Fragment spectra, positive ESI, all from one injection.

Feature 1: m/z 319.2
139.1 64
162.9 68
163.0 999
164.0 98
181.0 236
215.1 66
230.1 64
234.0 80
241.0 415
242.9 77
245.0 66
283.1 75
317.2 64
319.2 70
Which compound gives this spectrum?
Tentative composition C20H31O3+. A better scan would help confirm this. RT = 213 s

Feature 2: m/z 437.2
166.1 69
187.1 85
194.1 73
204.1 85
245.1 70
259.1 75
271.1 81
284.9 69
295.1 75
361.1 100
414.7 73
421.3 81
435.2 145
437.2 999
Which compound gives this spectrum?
Tentative composition C24H30NaO6+. Another ion of the same compound would help confirm this. RT = 225 s

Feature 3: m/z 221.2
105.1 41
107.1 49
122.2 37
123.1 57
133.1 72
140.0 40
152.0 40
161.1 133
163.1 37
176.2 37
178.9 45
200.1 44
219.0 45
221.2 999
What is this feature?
Tentative composition C14H21O2+. RT = 231 s

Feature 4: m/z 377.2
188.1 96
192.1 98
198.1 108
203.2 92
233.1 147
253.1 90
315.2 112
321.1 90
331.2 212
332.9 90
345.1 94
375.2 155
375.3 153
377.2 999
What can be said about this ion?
Tentative composition C20H34NaO5+. A better scan would help confirm this. RT = 248 s

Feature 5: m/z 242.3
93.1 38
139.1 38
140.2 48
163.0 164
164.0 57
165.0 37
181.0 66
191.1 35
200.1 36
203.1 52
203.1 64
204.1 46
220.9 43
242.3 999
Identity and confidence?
Tentative composition C16H36N+. A better scan would help confirm this. RT = 322 s

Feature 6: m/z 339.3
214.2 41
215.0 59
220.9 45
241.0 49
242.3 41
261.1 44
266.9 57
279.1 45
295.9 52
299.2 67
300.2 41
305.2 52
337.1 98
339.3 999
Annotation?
The ion is C20H35O4+. A better scan would help confirm this. RT = 330 s

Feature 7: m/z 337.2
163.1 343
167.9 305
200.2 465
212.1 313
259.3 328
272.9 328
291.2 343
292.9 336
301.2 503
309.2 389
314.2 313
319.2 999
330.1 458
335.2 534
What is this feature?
Tentative composition C20H33O4+. RT = 387 s

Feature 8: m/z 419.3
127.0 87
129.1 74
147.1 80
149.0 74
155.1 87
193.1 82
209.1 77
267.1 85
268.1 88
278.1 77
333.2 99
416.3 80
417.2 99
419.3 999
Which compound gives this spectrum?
Tentative composition C23H40NaO5+. Another ion of the same compound would help confirm this. RT = 387 s

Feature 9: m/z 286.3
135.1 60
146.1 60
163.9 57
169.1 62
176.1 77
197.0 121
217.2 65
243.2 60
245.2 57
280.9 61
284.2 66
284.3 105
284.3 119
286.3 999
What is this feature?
Tentative composition C18H40NO+. A better scan would help confirm this. RT = 396 s

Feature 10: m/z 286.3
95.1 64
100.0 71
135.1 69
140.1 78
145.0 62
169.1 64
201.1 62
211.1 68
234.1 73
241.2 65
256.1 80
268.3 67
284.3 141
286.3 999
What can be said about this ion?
Tentative composition C18H40NO+. A better scan would help confirm this. RT = 418 s

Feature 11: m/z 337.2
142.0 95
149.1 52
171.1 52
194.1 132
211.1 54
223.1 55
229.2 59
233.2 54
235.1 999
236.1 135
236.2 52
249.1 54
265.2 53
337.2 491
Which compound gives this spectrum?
Tentative composition C20H33O4+. A better scan would help confirm this. RT = 445 s

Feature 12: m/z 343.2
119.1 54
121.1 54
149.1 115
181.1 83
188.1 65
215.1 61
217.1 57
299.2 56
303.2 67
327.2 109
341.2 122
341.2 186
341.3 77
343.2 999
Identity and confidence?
Tentative composition C22H31O3+. A better scan would help confirm this. RT = 451 s

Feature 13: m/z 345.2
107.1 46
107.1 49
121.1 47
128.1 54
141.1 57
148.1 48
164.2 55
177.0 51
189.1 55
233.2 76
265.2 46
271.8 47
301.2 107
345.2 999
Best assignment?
Tentative composition C22H33O3+. A better scan would help confirm this. RT = 482 s

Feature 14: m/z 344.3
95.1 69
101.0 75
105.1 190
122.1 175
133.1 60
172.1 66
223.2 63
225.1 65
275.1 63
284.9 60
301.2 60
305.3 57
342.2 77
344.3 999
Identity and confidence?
Tentative composition C23H38NO+. A better scan would help confirm this. RT = 499 s

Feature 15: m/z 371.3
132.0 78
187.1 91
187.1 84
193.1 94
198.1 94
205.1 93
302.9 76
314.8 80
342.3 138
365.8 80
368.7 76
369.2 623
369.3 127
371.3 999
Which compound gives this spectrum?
Tentative composition C22H36NaO3+. Another ion of the same compound would help confirm this. RT = 502 s

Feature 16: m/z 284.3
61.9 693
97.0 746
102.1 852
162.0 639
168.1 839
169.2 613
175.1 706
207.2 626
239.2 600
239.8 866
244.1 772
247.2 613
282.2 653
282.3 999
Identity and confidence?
Tentative composition C18H38NO+. A better scan would help confirm this. RT = 536 s

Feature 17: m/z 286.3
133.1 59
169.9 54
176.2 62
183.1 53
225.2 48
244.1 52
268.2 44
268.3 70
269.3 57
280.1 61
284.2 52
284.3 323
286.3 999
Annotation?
The ion is C18H40NO+. A better scan would help confirm this. RT = 539 s

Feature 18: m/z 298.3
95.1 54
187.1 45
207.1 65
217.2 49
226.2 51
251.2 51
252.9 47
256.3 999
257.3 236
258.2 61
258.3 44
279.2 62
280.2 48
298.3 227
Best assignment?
Ion C19H40NO+, likely [M+H]+ of C19H39NO; structure open. A better scan would help confirm this. RT = 560 s.
Candidates for C19H39NO [M+H]+, with the chance of each: Palmitoylisopropylamide, CCCCCCCCCCCCCCCC(=O)NC(C)C, p=0.30 | Hexadecanoic acid propylamide, CCCCCCCCCCCCCCCC(=O)NCCC, p=0.03 | other, p=0.67

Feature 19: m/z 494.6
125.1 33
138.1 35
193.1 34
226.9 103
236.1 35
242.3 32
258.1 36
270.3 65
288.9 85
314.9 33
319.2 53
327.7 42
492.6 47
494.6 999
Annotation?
Tentative composition C34H72N+. A better scan would help confirm this. RT = 562 s

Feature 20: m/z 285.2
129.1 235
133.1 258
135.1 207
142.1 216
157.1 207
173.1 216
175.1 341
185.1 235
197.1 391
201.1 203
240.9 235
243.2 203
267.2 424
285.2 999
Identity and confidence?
Tentative composition C20H29O+. A better scan would help confirm this. RT = 563 s

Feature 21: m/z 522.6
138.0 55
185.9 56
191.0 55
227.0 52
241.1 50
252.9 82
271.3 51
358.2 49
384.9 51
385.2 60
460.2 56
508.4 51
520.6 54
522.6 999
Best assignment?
Tentative composition C36H76N+. A better scan would help confirm this. RT = 564 s

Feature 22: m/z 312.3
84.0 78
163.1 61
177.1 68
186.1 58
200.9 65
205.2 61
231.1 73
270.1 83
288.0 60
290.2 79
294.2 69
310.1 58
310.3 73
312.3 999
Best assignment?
Tentative composition C20H42NO+. A better scan would help confirm this. RT = 572 s

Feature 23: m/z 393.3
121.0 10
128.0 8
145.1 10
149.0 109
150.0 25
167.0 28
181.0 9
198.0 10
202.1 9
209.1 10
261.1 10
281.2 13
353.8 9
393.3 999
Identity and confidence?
Tentative composition C24H41O4+. A better scan would help confirm this. RT = 604 s

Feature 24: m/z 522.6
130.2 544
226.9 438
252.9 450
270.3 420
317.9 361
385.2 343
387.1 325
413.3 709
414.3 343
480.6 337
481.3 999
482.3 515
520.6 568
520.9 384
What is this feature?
Tentative composition C36H76N+. A better scan would help confirm this. RT = 617 s

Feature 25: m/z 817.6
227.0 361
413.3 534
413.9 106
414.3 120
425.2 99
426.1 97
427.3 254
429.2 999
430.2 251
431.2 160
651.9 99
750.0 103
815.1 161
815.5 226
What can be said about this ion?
Tentative composition C42H82NaO13+. Another ion of the same compound would help confirm this. RT = 625 s

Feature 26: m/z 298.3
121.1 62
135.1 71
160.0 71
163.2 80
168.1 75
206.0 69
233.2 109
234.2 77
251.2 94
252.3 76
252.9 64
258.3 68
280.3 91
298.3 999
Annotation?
Tentative composition C19H40NO+. A better scan would help confirm this. RT = 627 s

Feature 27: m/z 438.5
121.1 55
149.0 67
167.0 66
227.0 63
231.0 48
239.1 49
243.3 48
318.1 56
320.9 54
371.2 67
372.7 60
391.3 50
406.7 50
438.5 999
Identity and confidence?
Tentative composition C30H64N+. A better scan would help confirm this. RT = 636 s

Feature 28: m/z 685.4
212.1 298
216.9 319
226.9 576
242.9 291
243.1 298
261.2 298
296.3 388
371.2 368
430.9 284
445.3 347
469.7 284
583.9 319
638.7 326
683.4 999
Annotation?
Tentative composition C42H63NaO4P+. Another ion of the same compound would help confirm this. RT = 654 s

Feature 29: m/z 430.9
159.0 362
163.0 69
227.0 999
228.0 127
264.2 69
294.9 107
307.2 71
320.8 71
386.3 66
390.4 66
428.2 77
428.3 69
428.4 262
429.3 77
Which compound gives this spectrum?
Reads as inorganic or metal-containing ion. A better scan would help confirm this. RT = 660 s

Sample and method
Species: Cyanobacteria
Acquired on: maXis
Preparation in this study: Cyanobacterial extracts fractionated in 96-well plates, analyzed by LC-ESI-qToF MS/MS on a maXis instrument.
Sample metadata: method: LC-ESI-qToF MS/MS, maXis
Title: Cyanobacteria
